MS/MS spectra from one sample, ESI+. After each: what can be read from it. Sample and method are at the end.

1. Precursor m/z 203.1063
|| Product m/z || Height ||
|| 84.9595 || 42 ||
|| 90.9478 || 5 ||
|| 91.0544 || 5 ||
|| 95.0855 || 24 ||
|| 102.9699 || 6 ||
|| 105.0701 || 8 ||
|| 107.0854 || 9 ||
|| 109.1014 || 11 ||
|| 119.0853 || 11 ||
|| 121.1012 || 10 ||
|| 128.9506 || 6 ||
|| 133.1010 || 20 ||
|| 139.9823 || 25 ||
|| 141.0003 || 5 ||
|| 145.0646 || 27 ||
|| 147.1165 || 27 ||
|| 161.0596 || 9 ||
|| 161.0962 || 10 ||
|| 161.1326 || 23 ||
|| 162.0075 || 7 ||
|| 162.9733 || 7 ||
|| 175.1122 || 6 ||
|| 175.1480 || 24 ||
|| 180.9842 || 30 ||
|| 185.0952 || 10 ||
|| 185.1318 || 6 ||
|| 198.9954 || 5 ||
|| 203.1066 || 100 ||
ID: Ion formula C13H15O2+; adduct and structure open. This scan alone may not settle the call. RT = 6.3 min

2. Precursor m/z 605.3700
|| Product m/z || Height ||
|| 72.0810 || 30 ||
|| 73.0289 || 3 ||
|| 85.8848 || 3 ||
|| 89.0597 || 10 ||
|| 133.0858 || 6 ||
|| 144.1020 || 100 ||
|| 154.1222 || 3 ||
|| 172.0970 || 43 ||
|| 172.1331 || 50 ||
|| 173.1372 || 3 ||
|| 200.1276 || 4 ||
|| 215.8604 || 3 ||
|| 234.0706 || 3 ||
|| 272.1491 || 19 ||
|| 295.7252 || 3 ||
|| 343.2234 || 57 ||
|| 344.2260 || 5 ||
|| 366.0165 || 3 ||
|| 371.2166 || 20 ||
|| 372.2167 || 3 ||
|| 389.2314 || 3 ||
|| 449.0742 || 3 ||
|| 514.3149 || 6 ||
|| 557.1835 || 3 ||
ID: By mass alone: 172.0970 C8H14NO3+, 144.1020 C7H14NO2+, 89.0597 C4H9O2+, 72.0810 C4H10N+. No confident formula. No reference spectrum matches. RT = 7.1 min

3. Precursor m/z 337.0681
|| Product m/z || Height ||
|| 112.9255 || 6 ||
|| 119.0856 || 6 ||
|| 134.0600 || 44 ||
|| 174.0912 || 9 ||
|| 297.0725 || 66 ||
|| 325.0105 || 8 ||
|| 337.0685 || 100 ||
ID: Tentative composition C17H14NaO6+. This scan alone may not settle the call. RT = 7.3 min.
Peak assignments: 337.0685 C17H14NaO6+ precursor; 119.0856 C9H11+

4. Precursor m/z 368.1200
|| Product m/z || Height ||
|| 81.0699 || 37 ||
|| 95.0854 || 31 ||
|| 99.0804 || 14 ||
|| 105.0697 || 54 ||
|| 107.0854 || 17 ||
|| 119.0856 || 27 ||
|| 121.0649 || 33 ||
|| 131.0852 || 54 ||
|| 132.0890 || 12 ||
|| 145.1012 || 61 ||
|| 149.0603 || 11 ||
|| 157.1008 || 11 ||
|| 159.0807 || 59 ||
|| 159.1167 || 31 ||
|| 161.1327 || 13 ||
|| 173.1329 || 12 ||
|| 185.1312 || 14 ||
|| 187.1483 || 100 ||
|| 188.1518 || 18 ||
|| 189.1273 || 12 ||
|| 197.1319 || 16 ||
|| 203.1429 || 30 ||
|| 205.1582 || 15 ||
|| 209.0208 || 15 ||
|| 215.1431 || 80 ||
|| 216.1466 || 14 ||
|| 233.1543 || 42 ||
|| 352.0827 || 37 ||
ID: By mass alone: 161.1327 C12H17+, 159.1167 C12H15+, 157.1008 C12H13+, 145.1012 C11H13+, 131.0852 C10H11+, 121.0649 C8H9O+, 119.0856 C9H11+, 107.0854 C8H11+, 105.0697 C8H9+, 99.0804 C6H11O+, 95.0854 C7H11+, 81.0699 C6H9+. No confident formula. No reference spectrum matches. RT = 7.7 min

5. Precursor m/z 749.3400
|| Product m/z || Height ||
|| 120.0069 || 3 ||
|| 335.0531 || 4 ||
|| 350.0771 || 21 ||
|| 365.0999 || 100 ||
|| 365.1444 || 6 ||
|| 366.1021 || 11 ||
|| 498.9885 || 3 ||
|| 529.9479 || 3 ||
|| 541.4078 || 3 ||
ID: Ranked ion formulas (unconfirmed): C35H57O15S+ (82% of fragment height). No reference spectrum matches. RT = 7.8 min

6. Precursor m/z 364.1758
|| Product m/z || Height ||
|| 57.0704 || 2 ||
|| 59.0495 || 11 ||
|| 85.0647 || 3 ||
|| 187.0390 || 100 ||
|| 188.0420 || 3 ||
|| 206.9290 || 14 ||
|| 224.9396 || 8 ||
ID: Tentative composition C19H26NO6+. RT = 7.9 min.
Candidates for C19H22O6 [M+NH4]+, with the chance of each: 0.15 CC(C)CC(=O)OC1c2c(ccc3ccc(=O)oc23)OC(C)(C)C1O; 0.10 CCC(C)C(=O)OC1c2c(ccc3ccc(=O)oc23)OC(C)(C)C1O; 0.09 CC(C)CC(=O)OC1C(O)c2c(ccc3ccc(=O)oc23)OC1(C)C; 0.06 CCC(C)C(=O)OC1C(O)c2c(ccc3ccc(=O)oc23)OC1(C)C; 0.60 not listed
Peak assignments: 187.0390 C11H7O3+; 59.0495 C3H7O+

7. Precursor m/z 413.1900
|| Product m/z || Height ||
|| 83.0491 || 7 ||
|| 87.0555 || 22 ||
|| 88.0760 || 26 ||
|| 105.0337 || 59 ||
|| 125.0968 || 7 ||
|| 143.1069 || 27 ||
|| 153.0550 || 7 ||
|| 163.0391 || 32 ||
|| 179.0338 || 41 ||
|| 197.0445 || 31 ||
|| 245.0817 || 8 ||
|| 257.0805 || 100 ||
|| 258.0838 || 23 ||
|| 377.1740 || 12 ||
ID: By mass alone: 153.0550 C8H9O3+, 143.1069 C8H15O2+, 125.0968 C8H13O+, 88.0760 C4H10NO+, 87.0555 C3H7N2O+. No confident formula. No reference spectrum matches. RT = 8.3 min

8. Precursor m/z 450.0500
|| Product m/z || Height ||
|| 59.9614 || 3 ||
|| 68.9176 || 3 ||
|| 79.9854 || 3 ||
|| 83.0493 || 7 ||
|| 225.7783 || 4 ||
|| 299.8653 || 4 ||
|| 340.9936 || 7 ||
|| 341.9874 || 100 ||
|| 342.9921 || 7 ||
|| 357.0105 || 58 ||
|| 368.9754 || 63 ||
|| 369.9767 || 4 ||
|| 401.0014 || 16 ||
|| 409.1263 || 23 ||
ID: By mass alone: 83.0493 C5H7O+. No confident formula. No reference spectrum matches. RT = 8.4 min

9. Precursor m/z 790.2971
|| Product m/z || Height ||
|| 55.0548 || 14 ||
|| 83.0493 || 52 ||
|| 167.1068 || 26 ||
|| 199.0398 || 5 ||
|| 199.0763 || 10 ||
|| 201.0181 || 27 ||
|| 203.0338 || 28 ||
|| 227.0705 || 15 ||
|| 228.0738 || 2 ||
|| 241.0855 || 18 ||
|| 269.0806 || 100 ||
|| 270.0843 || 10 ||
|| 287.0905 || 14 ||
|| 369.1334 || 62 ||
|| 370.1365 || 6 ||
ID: By mass alone: 83.0493 C5H7O+, 55.0548 C4H7+. No confident formula. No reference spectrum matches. RT = 8.4 min

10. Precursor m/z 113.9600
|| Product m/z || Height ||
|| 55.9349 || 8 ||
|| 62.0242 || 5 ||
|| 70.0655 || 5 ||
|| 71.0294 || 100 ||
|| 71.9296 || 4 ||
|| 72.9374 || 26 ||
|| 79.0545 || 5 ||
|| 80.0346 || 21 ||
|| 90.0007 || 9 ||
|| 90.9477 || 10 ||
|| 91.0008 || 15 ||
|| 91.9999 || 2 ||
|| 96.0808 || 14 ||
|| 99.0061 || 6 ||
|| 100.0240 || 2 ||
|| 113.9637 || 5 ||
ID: No confident formula. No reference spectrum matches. RT = 8.5 min

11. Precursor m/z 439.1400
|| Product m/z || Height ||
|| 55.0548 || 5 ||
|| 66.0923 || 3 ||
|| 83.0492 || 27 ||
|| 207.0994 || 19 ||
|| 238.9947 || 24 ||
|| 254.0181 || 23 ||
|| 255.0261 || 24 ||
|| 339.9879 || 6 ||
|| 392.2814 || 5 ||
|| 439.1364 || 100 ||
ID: By mass alone: 83.0492 C5H7O+, 55.0548 C4H7+. Ranked ion formulas (unconfirmed): C21H25N2NaO5P+ (81% of fragment height). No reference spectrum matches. RT = 8.5 min

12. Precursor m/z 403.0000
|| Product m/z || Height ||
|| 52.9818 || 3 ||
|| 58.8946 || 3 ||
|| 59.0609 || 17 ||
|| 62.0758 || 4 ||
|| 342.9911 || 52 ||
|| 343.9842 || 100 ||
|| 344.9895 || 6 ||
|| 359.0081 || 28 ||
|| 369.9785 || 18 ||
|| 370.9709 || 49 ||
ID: Reads as inorganic or metal-containing ion. RT = 8.6 min

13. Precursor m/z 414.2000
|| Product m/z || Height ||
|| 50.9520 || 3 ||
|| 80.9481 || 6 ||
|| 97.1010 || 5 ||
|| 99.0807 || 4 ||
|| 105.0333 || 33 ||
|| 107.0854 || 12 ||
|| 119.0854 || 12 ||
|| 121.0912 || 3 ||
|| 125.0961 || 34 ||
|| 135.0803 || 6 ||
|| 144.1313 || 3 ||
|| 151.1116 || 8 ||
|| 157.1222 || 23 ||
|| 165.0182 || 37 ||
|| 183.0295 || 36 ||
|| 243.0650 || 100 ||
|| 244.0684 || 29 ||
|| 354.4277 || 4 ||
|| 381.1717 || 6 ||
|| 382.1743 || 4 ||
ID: By mass alone: 119.0854 C9H11+, 107.0854 C8H11+. No confident formula. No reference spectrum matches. RT = 8.7 min

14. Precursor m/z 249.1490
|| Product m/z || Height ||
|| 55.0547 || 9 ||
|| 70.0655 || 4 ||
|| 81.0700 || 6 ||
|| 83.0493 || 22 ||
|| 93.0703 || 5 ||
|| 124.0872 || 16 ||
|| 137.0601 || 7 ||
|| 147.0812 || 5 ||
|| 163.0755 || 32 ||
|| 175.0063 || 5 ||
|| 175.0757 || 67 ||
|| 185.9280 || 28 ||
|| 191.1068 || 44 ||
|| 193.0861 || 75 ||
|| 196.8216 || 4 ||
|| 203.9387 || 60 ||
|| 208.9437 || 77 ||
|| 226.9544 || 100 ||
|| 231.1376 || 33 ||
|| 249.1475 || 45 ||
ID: C15H21O3+; most likely C15H20O3 as [M+H]+. No structure assigned. RT = 8.9 min

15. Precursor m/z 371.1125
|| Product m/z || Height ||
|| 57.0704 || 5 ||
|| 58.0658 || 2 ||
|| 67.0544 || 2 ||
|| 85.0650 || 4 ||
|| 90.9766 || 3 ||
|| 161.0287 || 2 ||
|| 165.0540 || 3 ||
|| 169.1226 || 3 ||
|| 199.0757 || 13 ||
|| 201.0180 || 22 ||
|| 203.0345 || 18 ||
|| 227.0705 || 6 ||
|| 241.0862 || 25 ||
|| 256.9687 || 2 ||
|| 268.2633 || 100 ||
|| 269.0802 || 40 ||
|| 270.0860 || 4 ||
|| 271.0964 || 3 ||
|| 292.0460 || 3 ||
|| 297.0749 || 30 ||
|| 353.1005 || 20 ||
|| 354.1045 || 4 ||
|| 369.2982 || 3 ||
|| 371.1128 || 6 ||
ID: Tentative composition C20H19O7+. RT = 9.0 min.
Peak assignments: 371.1128 C20H19O7+ precursor; 353.1005 C20H17O6+ (loss of H2O); 297.0749 C17H13O5+ (loss of C3H6O2); 269.0802 C16H13O4+; 241.0862 C15H13O3+; 227.0705 C14H11O3+; 203.0345 C11H7O4+; 199.0757 C13H11O2+; 85.0650 C5H9O+; 57.0704 C4H9+

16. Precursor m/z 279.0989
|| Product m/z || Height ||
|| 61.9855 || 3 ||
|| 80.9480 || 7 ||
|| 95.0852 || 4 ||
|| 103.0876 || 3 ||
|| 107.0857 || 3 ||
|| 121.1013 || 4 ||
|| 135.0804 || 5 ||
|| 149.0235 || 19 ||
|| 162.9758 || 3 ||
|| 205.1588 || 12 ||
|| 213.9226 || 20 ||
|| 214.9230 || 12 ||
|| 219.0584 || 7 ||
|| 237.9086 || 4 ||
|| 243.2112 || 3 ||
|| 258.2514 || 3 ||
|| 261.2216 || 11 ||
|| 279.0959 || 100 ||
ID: By mass alone: 121.1013 C9H13+, 107.0857 C8H11+, 95.0852 C7H11+. No confident formula. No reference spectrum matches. RT = 9.1 min

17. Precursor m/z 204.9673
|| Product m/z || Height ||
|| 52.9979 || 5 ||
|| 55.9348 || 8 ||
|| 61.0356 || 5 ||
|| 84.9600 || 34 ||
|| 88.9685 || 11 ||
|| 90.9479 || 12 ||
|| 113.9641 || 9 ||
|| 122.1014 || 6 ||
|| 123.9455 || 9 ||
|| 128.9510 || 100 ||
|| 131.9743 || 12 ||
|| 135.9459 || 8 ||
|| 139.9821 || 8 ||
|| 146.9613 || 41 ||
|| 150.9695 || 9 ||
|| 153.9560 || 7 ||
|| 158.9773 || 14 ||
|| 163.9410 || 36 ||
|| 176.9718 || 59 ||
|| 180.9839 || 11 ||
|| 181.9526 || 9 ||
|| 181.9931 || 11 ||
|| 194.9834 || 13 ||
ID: Reads as inorganic or metal-containing ion. RT = 9.2 min

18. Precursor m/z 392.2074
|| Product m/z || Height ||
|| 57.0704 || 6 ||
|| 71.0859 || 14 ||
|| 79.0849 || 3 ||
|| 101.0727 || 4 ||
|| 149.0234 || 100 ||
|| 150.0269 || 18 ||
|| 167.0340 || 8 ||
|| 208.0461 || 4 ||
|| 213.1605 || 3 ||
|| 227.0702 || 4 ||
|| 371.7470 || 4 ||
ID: C21H30NO6+; most likely C21H26O6 as [M+NH4]+. No structure assigned. This scan alone may not settle the call. RT = 9.4 min.
Peak assignments: 167.0340 C8H7O4+; 149.0234 C8H5O3+; 71.0859 C5H11+; 57.0704 C4H9+

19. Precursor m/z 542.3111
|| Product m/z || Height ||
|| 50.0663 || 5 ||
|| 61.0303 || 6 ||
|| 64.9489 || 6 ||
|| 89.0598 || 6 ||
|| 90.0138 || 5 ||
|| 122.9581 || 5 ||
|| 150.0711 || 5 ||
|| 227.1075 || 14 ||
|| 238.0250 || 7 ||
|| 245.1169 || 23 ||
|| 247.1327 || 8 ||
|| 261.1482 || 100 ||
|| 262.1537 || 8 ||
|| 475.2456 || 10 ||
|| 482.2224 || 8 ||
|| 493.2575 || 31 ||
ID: C31H44NO7+; most likely C31H40O7 as [M+NH4]+. No structure assigned. This scan alone may not settle the call. RT = 9.5 min.
Peak assignments: 493.2575 C30H37O6+ (loss of CH7NO); 475.2456 C30H35O5+ (loss of CH9NO2); 261.1482 C16H21O3+; 247.1327 C15H19O3+; 245.1169 C15H17O3+; 227.1075 C15H15O2+

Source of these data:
Instrument: Q-Exactive plus
Preparation in this study: Standard mixtures injected at 5 or 25 uL on Q-Exactive Plus; MS1 resolution 17K or 35K; data-dependent MS2 TOP4 or TOP8.
Run type: standard
Material: NIH standard mixture
Dose: concentration level 2
Method: MS1 resolution 17K, TOP8
Dataset: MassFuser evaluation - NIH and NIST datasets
